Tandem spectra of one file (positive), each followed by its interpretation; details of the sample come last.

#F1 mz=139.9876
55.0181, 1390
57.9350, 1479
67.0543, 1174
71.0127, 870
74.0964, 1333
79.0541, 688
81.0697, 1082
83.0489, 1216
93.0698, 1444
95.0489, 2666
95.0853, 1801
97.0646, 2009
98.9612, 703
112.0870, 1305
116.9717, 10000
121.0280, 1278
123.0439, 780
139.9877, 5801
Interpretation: Formula: undetermined. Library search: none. It comes off at 8.4 min.

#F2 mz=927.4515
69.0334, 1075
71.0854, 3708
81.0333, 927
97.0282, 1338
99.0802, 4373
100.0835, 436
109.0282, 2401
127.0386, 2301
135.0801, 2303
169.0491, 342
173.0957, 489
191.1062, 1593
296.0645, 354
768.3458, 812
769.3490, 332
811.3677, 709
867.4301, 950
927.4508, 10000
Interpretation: Mass differences fit C2H4O2 to 867.4301. By mass alone: 135.0801 C9H11O+, 127.0386 C6H7O3+, 109.0282 C6H5O2+, 99.0802 C6H11O+, 97.0282 C5H5O2+, 81.0333 C5H5O+, 71.0854 C5H11+, 69.0334 C4H5O+. Formula: undetermined. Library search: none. It comes off at 8.4 min.

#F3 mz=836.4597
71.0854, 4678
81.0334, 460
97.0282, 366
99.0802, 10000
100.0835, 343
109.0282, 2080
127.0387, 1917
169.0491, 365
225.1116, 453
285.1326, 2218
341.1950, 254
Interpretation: By mass alone: 127.0387 C6H7O3+, 109.0282 C6H5O2+, 99.0802 C6H11O+, 71.0854 C5H11+. Formula: undetermined. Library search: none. It comes off at 8.4 min.

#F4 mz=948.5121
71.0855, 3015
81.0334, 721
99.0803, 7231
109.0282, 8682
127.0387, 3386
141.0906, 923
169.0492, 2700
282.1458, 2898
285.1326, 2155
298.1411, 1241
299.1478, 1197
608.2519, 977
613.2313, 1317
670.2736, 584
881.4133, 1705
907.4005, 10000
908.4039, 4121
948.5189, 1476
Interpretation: By mass alone: 169.0492 C8H9O4+, 141.0906 C8H13O2+, 127.0387 C6H7O3+, 109.0282 C6H5O2+, 99.0803 C6H11O+, 81.0334 C5H5O+, 71.0855 C5H11+. Formula: undetermined. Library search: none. It comes off at 8.4 min.

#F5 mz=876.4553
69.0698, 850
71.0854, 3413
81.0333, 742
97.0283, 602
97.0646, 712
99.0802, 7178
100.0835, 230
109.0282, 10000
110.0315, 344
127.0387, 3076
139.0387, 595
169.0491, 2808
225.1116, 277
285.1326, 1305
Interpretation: Best ion formula, uncertain: C42H70NO18+. It comes off at 8.4 min.
Peak formulas, by exact mass: 69.0698 C5H9+ | 71.0854 C5H11+ | 81.0333 C5H5O+ | 97.0283 C5H5O2+ | 97.0646 C6H9O+ | 99.0802 C6H11O+ | 109.0282 C6H5O2+ | 127.0387 C6H7O3+ | 139.0387 C7H7O3+ | 169.0491 C8H9O4+ | 285.1326 C14H21O6+

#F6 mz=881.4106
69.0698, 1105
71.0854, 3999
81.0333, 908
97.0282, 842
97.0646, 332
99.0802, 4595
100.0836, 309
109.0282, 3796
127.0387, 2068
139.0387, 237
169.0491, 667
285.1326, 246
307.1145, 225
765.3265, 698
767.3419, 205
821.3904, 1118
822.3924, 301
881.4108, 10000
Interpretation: Mass differences fit C2H4O2 to 821.3904. By mass alone: 169.0491 C8H9O4+, 139.0387 C7H7O3+, 127.0387 C6H7O3+, 109.0282 C6H5O2+, 99.0802 C6H11O+, 97.0646 C6H9O+, 97.0282 C5H5O2+, 81.0333 C5H5O+, 71.0854 C5H11+, 69.0698 C5H9+. Formula: undetermined. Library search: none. It comes off at 8.4 min.

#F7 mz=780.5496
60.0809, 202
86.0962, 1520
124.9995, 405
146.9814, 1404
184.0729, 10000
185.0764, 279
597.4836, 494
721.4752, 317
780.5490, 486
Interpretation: Probably PC 36:5, C44H78NO8P, as [M+H]+. It comes off at 8.4 min.
Peak formulas, by exact mass: 86.0962 C5H12N+ | 124.9995 C2H6O4P+ | 184.0729 C5H15NO4P+ | 597.4836 C32H70O7P+ | 780.5490 precursor

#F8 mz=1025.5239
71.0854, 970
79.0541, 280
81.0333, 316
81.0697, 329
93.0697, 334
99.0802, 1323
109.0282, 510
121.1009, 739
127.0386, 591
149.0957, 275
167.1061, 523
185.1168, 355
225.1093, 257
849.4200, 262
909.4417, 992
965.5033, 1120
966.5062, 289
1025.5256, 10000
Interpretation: Mass differences fit C2H4O2 to 965.5033. By mass alone: 149.0957 C10H13O+, 127.0386 C6H7O3+, 109.0282 C6H5O2+, 99.0802 C6H11O+, 93.0697 C7H9+, 81.0697 C6H9+, 81.0333 C5H5O+, 79.0541 C6H7+, 71.0854 C5H11+. Formula: undetermined. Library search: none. It comes off at 8.5 min.

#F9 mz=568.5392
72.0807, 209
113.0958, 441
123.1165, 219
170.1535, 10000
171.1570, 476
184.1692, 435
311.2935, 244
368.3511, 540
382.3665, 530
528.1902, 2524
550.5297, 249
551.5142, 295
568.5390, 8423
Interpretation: Candidate ion formulas, none certain: C34H70N3O3+ 0.88. If right, neutral C34H69N3O3, [M+H]+. If C34H70N3O3+: main product ions: 382.3665 C24H48NO2+, 368.3511 C23H46NO2+, 184.1692 C11H22NO+, 170.1535 C10H20NO+, 113.0958 C7H13O+. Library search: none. It comes off at 8.5 min.

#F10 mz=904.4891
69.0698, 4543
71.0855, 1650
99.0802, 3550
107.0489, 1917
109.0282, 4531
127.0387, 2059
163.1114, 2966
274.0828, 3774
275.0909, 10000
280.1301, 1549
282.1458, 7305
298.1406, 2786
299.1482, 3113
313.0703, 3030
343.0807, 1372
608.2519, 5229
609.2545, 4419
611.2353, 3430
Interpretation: By mass alone: 163.1114 C11H15O+, 127.0387 C6H7O3+, 109.0282 C6H5O2+, 107.0489 C7H7O+, 99.0802 C6H11O+, 71.0855 C5H11+, 69.0698 C5H9+. Formula: undetermined. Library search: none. It comes off at 8.5 min.

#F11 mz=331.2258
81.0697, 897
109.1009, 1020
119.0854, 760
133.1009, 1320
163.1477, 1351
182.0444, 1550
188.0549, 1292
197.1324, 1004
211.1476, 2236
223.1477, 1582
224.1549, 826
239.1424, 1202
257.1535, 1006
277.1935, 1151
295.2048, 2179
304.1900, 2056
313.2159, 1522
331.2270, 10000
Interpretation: Likely formula C21H30O3 ([M+H]+, ion C21H31O3+). It comes off at 8.5 min.
Peak formulas, by exact mass: 81.0697 C6H9+ | 109.1009 C8H13+ | 119.0854 C9H11+ | 133.1009 C10H13+ | 163.1477 C12H19+ | 197.1324 C15H17+ | 211.1476 C16H19+ | 224.1549 C17H20+• | 257.1535 C17H21O2+ (C4H10O lost) | 277.1935 C21H25+ (3 H2O lost) | 295.2048 C21H27O+ (2 H2O lost) | 313.2159 C21H29O2+ (H2O lost) | 331.2270 precursor

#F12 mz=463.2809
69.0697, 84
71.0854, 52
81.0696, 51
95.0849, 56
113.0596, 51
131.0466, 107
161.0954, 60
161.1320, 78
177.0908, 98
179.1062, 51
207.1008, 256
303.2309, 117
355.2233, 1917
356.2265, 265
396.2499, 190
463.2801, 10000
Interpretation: Likely formula C28H40O4 ([M+Na]+, ion C28H40NaO4+). It comes off at 8.5 min.
Peak formulas, by exact mass: 69.0697 C5H9+ | 131.0466 C7H8NaO+ | 161.1320 C12H17+ | 177.0908 C11H13O2+ | 207.1008 C12H15O3+ | 303.2309 C20H31O2+ | 355.2233 C21H32NaO3+ | 463.2801 precursor
Possible structures for C28H40O4 [M+Na]+ (probability): Jiangxienone, CC(C)C(C)C=CC(C)C1CCC2C(=CC(=O)OC3(C)CCC=CC3=O)C(=O)CCC21C: 48% | something else: 52%

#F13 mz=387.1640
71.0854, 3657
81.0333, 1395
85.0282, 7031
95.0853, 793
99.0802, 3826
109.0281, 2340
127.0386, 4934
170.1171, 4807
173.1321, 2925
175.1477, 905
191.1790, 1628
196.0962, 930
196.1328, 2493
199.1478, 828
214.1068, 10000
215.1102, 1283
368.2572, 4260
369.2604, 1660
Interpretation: Best ion formula, uncertain: C18H27O9+. It comes off at 8.5 min.
Peak formulas, by exact mass: 71.0854 C5H11+ | 81.0333 C5H5O+ | 85.0282 C4H5O2+ | 95.0853 C7H11+ | 99.0802 C6H11O+ | 109.0281 C6H5O2+ | 127.0386 C6H7O3+ | 173.1321 C13H17+ | 175.1477 C13H19+ | 191.1790 C14H23+ | 199.1478 C15H19+

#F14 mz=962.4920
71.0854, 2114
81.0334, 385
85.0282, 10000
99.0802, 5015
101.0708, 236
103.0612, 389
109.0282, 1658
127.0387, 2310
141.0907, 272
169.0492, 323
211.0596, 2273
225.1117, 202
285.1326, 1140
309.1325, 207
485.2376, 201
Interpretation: Best ion formula, uncertain: C46H76NO20+. It comes off at 8.5 min.
Peak formulas, by exact mass: 71.0854 C5H11+ | 85.0282 C4H5O2+ | 99.0802 C6H11O+ | 109.0282 C6H5O2+ | 127.0387 C6H7O3+ | 211.0596 C10H11O5+ | 285.1326 C14H21O6+

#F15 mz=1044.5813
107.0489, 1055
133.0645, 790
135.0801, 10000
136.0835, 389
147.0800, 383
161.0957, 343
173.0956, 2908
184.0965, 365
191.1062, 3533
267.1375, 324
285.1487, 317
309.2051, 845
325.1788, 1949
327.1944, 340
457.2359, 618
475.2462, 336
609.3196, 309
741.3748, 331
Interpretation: Likely formula C63H78O12 ([M+NH4]+, ion C63H82NO12+). It comes off at 8.6 min.
Peak formulas, by exact mass: 107.0489 C7H7O+ | 133.0645 C9H9O+ | 135.0801 C9H11O+ | 173.0956 C12H13O+ | 191.1062 C12H15O2+ | 309.2051 C18H29O4+ | 325.1788 C21H25O3+ | 457.2359 C30H33O4+

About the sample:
Sample origin: Alternaria
Mass spectrometer: Q Exactive
Preparation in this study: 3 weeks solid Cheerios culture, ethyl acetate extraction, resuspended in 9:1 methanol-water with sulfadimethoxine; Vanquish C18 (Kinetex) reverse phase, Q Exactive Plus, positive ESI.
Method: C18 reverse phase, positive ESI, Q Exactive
Time: 3 weeks
Material: fungal culture extract
Extract: ethyl acetate
Project: Chemical and Genetic Fungal Diversity
Repository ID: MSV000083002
